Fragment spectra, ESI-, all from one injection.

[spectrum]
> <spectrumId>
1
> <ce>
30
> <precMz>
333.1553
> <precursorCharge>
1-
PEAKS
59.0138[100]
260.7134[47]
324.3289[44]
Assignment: Best ion formula, uncertain: C15H25O8-. Estimated probability 0.64. Retention 1246 s.

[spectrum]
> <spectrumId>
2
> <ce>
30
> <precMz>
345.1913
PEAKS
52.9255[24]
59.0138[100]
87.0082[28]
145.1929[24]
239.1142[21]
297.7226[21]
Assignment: Best ion formula, uncertain: C17H29O7-. Estimated probability 0.59. The spectrum may be mixed. Retention 1246 s.

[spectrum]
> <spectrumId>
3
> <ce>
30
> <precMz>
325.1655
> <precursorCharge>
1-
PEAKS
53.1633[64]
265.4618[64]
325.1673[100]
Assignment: Best ion formula, uncertain: C17H25O6-. This scan alone may not settle the call. The spectrum may be mixed. Retention 1246 s.

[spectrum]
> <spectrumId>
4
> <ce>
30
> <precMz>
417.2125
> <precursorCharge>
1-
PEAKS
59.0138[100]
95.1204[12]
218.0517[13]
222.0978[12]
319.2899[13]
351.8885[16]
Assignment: Best ion formula, uncertain: C20H33O9-. This scan alone may not settle the call. Estimated probability 0.88. The spectrum may be mixed. Retention 1247 s.

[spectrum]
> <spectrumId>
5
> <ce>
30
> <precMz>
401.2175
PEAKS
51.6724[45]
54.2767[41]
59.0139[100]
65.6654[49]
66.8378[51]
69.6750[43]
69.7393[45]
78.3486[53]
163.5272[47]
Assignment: Best ion formula, uncertain: C20H33O8-. This scan alone may not settle the call. Some main peaks are unassigned, so the spectrum may be mixed. The spectrum may be mixed. Retention 1247 s.

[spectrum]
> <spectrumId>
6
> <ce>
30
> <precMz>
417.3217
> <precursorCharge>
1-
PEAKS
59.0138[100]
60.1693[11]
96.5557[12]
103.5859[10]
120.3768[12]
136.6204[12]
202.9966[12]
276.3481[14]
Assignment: Ion formula C23H45O6-; adduct and structure open. This scan alone may not settle the call. Estimated probability 0.92. The spectrum may be mixed. Retention 1247 s.

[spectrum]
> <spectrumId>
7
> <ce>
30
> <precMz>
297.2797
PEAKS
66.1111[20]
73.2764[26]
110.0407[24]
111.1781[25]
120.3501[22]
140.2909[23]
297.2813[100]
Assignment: Best ion formula, uncertain: C19H37O2-. This scan alone may not settle the call. The spectrum may be mixed. Retention 1247 s.

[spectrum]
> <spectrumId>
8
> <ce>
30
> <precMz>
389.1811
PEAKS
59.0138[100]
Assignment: Ion formula C18H29O9-; adduct and structure open. This scan alone may not settle the call. Estimated probability 0.95. The spectrum may be mixed. Retention 1248 s.

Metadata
Sample origin: Caenorhabditis elegans
Mass spectrometer: Thermo Orbitrap ID-X Tribrid
Study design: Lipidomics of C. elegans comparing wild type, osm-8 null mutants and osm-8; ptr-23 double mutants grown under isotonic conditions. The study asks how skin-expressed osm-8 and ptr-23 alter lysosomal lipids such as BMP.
Medium: NGM plates with OP50, 51 mM NaCl
Method: negative mode lipidomics, C18
Material: whole worms (day 1 adults)
Time: day 1 adult
Genotype: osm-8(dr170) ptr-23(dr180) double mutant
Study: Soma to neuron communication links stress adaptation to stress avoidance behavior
